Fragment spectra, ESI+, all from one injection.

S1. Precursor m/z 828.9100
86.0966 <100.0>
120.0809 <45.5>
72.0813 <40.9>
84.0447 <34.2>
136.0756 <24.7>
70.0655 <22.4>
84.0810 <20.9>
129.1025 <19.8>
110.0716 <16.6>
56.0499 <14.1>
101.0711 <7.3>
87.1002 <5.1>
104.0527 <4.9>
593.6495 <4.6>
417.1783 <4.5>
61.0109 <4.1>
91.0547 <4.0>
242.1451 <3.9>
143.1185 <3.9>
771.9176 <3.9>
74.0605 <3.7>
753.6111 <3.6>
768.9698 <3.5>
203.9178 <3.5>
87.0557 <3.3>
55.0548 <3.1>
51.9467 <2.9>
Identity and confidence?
By mass alone: 136.0756 C8H10NO+, 129.1025 C6H13N2O+, 120.0809 C8H10N+, 110.0716 C5H8N3+, 101.0711 C4H9N2O+, 86.0966 C5H12N+, 84.0810 C5H10N+, 84.0447 C4H6NO+, 72.0813 C4H10N+, 70.0655 C4H8N+, 56.0499 C3H6N+. Commonly read as 136.0756 (tyrosine immonium), 120.0809 (phenylalanine immonium), 110.0716 (histidine immonium), though other structures fit. Retention 5.9 min.

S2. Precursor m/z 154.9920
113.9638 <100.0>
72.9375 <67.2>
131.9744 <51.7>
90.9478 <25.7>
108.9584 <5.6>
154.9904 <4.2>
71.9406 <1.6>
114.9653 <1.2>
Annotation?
Likely inorganic or metal-containing ion. Retention 6.0 min.

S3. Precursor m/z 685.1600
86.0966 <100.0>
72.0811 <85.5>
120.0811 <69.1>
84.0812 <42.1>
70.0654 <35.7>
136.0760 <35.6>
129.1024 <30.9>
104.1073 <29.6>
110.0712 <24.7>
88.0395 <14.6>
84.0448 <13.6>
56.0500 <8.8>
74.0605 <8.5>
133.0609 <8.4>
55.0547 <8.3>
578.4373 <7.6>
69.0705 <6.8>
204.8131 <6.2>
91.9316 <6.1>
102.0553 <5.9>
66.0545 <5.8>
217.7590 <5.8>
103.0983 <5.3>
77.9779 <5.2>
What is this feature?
By mass alone: 136.0760 C8H10NO+, 129.1024 C6H13N2O+, 120.0811 C8H10N+, 110.0712 C5H8N3+, 104.1073 C5H14NO+, 103.0983 C3H11N4+, 102.0553 C4H8NO2+, 88.0395 C3H6NO2+, 86.0966 C5H12N+, 84.0812 C5H10N+, 84.0448 C4H6NO+, 74.0605 C3H8NO+, 72.0811 C4H10N+, 70.0654 C4H8N+, 69.0705 C5H9+, 56.0500 C3H6N+, 55.0547 C4H7+. Commonly read as 136.0760 (tyrosine immonium), 120.0811 (phenylalanine immonium), 110.0712 (histidine immonium), though other structures fit. Formula candidates: C23H34N4O18P+, score 0.11. Retention 6.0 min.

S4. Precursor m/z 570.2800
184.0736 <100.0> C5H15NO4P+
104.1071 <99.3> C5H14NO+
86.0966 <29.3> C5H12N+
185.0773 <23.7>
105.1104 <20.3>
88.0394 <11.6> C3H6NO2+
124.9999 <8.8> C2H6O4P+
60.0813 <8.8> C3H10N+
106.0501 <7.5> C3H8NO3+
87.0999 <6.2>
186.0778 <4.8>
98.9841 <4.2> H4O4P+
93.0701 <3.3>
67.0546 <3.3>
79.0544 <3.2>
91.0543 <3.1>
81.0702 <3.1>
551.3329 <2.9>
131.0858 <2.7>
385.2734 <2.6>
119.0857 <2.4>
95.0856 <2.3>
105.0700 <2.2>
155.0106 <1.9>
60.0449 <1.9>
173.0215 <1.6>
71.0732 <1.6>
117.0704 <1.5>
133.1014 <1.5>
Annotation?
Tentatively the lipid LPS 22:6 (C28H44NO9P, [M+H]+). Retention 6.0 min.

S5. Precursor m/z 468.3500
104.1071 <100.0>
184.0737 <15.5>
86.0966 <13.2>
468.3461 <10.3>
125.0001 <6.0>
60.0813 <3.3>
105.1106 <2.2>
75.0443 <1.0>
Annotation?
By mass alone: 104.1071 C5H14NO+, 86.0966 C5H12N+. Commonly read as 104.1071 (choline), though other structures fit. Retention 6.0 min.

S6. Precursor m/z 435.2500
155.0106 <100.0> C3H8O5P+
137.0000 <94.2> C3H6O4P+
299.2586 <52.9> C18H35O3+ loss of C3H5O4P
98.9843 <39.0> H4O4P+
169.0265 <34.7> C4H10O5P+
435.2533 <32.7> C21H40O7P+ (precursor)
81.0700 <30.2> C6H9+
57.0704 <23.7> C4H9+
71.0859 <22.5> C5H11+
57.0340 <22.4> C3H5O+
69.0703 <22.2> C5H9+
95.0857 <20.0> C7H11+
193.0272 <16.8> C6H10O5P+
109.1014 <16.4> C8H13+
112.9998 <10.1> CH6O4P+
83.0858 <9.7> C6H11+
211.0372 <9.3> C6H12O6P+
67.0549 <8.3> C5H7+
134.0267 <6.8>
111.1170 <6.5> C8H15+
104.1070 <5.9>
123.1171 <5.5> C9H15+
85.1009 <5.4> C6H13+
84.0808 <4.8>
358.1888 <4.2>
107.9535 <4.0>
281.1001 <4.0>
67.9045 <3.8>
53.0511 <3.8>
What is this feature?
Tentatively the lipid LPG 15:0 (C21H43O9P, [M+H-2H2O]+). Retention 6.1 min.

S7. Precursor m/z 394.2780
95.0858 <100.0> C7H11+
81.0702 <98.9> C6H9+
122.0271 <72.8> C3H8NO2S+
109.1013 <66.5> C8H13+
149.1331 <56.6> C11H17+
123.1171 <55.6> C9H15+
121.1014 <50.7> C9H13+
135.1174 <42.9> C10H15+
107.0858 <40.1> C8H11+
69.0703 <36.2> C5H9+
163.1486 <23.7> C12H19+
93.0703 <12.0> C7H9+
394.2762 <11.7> C23H40NO2S+ (precursor)
83.0859 <10.6> C6H11+
305.2317 <10.2>
177.1641 <9.9> C13H21+
273.2571 <8.6> C20H33+ loss of C3H7NO2S
67.0546 <8.4> C5H7+
217.1955 <7.8> C16H25+ loss of C7H15NO2S
97.1013 <7.2> C7H13+
57.0704 <7.1> C4H9+
137.1328 <7.1> C10H17+
105.0709 <6.7> C8H9+
133.1012 <6.7> C10H13+
161.9413 <6.3>
203.1016 <6.1>
313.3223 <6.1>
88.0395 <5.8> C3H6NO2+
51.0327 <4.1>
What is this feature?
[M+H]+ of C23H39NO2S; best candidate, uncertain: S-geranylgeranyl-cysteine, CC(C)=CCCC(C)=CCCC(C)=CCCC(C)=CCSCC(N)C(=O)O. Class: Prenol lipids. Retention 6.3 min.
Possible structures for C23H39NO2S [M+H]+ (probability): S-geranylgeranyl-cysteine, CC(C)=CCCC(C)=CCCC(C)=CCCC(C)=CCSCC(N)C(=O)O, p=0.57 | CC(C)=CCCC(C)=CCC(C=C(C)CCC=C(C)C)SCC(N)C(=O)O, p=0.06 | CC(C)=CCCC(C)=CCCC(C)=CCCC(C)=CCNC(CS)C(=O)O, p=0.05 | CC(C)=CCCC(C)=CCCC(C)=CCCC(C)=CCOC(=O)C(N)CS, p=0.03 | other, p=0.29

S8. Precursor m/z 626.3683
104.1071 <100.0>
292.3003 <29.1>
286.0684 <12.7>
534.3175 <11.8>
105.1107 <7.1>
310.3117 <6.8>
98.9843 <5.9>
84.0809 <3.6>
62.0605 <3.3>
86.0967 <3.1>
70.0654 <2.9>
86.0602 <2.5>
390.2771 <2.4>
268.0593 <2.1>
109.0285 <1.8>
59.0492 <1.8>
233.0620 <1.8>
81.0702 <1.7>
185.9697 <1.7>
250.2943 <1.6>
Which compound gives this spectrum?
Formula candidates: C36H52NO8+, score 0.56. If C36H52NO8+: fragments: 310.3117 C20H40NO+, 292.3003 C20H38N+, 104.1071 C5H14NO+. Retention 6.4 min.

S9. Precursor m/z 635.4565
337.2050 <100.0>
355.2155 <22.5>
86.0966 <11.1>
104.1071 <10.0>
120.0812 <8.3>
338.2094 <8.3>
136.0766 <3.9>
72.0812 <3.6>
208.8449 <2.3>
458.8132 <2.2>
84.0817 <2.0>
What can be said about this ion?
By mass alone: 120.0812 C8H10N+, 104.1071 C5H14NO+, 86.0966 C5H12N+. Retention 6.4 min.

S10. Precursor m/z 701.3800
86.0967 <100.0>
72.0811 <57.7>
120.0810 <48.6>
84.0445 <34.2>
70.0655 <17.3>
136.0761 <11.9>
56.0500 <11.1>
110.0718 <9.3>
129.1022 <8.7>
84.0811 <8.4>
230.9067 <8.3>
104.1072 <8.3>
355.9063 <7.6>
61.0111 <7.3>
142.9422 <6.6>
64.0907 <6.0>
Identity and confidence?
By mass alone: 136.0761 C8H10NO+, 129.1022 C6H13N2O+, 120.0810 C8H10N+, 104.1072 C5H14NO+, 86.0967 C5H12N+, 84.0811 C5H10N+, 84.0445 C4H6NO+, 72.0811 C4H10N+, 70.0655 C4H8N+, 56.0500 C3H6N+. Commonly read as 120.0810 (phenylalanine immonium), 86.0967 (leucine or isoleucine immonium), 84.0445 (glutamate or glutamine fragment), though other structures fit. Formula candidates: C41H53N2O8+, score 0.09. Retention 6.5 min.

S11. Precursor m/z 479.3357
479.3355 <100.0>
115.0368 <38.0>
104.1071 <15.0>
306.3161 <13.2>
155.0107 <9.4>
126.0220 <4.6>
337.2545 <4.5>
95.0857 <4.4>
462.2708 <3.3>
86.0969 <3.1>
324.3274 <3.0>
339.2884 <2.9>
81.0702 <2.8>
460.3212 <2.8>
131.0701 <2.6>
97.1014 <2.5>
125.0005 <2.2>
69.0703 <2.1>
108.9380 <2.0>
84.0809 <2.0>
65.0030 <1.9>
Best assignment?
Tentative composition C28H47O6+. The call may need more than this one scan. Retention 6.8 min.

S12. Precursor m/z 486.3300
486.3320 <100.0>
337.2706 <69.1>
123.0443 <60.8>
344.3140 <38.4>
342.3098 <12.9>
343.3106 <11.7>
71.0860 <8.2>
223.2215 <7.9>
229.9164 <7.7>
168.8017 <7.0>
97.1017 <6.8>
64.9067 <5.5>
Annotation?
By mass alone: 123.0443 C7H7O2+, 97.1017 C7H13+, 71.0860 C5H11+. Retention 6.8 min.

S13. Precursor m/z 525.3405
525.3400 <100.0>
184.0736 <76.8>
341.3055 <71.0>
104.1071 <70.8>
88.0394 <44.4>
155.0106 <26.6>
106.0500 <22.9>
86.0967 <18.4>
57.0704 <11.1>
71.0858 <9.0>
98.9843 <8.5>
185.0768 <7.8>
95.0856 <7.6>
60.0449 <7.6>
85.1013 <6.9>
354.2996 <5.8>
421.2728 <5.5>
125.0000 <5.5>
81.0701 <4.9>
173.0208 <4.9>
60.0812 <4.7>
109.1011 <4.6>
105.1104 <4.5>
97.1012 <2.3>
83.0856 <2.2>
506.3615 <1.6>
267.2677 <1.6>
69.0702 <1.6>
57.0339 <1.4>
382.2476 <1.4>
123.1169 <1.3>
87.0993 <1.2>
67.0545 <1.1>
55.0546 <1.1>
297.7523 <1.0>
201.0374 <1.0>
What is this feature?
By mass alone: 109.1011 C8H13+, 106.0500 C3H8NO3+, 104.1071 C5H14NO+, 95.0856 C7H11+, 88.0394 C3H6NO2+, 86.0967 C5H12N+, 85.1013 C6H13+, 81.0701 C6H9+, 71.0858 C5H11+, 60.0812 C3H10N+, 60.0449 C2H6NO+, 57.0704 C4H9+. Commonly read as 104.1071 (choline), though other structures fit. Retention 7.2 min.

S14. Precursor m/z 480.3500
308.3310 <100.0> C21H42N+ loss of C7H8O3S
326.3423 <50.3> C21H44NO+ loss of C7H6O2S
462.3341 <26.6>
309.3355 <14.6>
126.0219 <13.5> C2H8NO3S+
84.0810 <13.0> C5H10N+
155.0103 <11.8>
395.2557 <8.3>
337.2527 <5.2>
209.1318 <4.4> C16H17+
104.1071 <4.4> C5H14NO+
130.9952 <3.8>
57.0703 <3.8>
408.1502 <3.7>
264.1112 <3.6>
296.3083 <3.6>
466.8985 <3.5>
86.0966 <3.3>
106.0700 <3.3>
143.0902 <3.2>
What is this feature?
Tentative composition C28H50NO3S+. Retention 7.3 min.

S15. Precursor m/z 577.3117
265.0449 <100.0> C7H15NaO7P+
145.0862 <27.3> C7H13O3+
313.2744 <20.5> C19H37O3+
120.9664 <18.5>
247.0341 <9.9> C7H13NaO6P+
184.0740 <3.6>
57.0704 <3.6>
71.0859 <3.4>
95.0854 <3.3>
83.0855 <2.9>
385.3336 <2.7>
459.0725 <2.3>
81.0698 <2.2>
146.0891 <2.2>
109.1015 <2.2>
69.0703 <2.1>
66.9516 <1.8>
85.1014 <1.8>
52.0134 <1.6>
Which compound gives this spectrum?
Tentative composition C26H51NaO10P+. Retention 7.5 min.

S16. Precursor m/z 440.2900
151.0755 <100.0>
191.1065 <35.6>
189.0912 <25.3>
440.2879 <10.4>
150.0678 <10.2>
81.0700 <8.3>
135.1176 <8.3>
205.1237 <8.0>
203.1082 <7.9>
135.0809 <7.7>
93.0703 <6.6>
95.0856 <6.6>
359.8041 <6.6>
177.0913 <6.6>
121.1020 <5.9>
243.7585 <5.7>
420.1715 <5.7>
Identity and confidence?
By mass alone: 135.1176 C10H15+, 135.0809 C9H11O+, 121.1020 C9H13+, 95.0856 C7H11+, 93.0703 C7H9+, 81.0700 C6H9+. Formula candidates: C26H38N3O3+, score 0.11. Retention 7.6 min.

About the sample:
Organism: Mus musculus
Mass spectrometer: Q Exactive
Method: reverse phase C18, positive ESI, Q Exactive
Extract: methanol-water (1:1)
Material: caecum
Data set: ABX 3D Mouse Plates 1-16
Keywords: 3DMouse
